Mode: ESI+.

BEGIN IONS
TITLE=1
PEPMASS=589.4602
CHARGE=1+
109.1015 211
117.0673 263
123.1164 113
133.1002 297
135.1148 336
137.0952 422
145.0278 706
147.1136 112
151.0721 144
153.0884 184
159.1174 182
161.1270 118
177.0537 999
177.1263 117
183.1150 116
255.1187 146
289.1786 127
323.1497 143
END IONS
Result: Fragments with one fitting formula: 159.1174 C12H15+, 123.1164 C9H15+, 109.1015 C8H13+. tR 16.1 min.

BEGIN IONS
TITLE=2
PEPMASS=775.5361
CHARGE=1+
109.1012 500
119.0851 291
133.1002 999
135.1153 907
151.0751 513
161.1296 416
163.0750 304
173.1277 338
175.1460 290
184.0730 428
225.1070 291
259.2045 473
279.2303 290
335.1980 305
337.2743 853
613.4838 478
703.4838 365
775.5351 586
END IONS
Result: Mass differences fit C6H10O5 to 613.4838. Fragments with one fitting formula: 119.0851 C9H11+, 109.1012 C8H13+. tR 16.1 min.

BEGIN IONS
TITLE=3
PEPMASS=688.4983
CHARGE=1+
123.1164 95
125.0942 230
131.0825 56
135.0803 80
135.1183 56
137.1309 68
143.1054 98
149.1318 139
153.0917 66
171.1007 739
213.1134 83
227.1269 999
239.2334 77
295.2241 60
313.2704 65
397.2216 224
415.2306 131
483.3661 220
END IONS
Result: Fragments with one fitting formula: 149.1318 C11H17+, 123.1164 C9H15+. tR 16.1 min.

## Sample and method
Organism or sample type: Oldenlandia diffusa
Acquired on: 6545 Q-TOF LC/MS
Preparation in this study: 50% ethanol extract; LC-Q-TOF (Agilent 6545), positive ion mode, data-dependent acquisition.
Sample: material: herbal medicine (traditional Chinese medicine) extract; extract: 50% ethanol
Data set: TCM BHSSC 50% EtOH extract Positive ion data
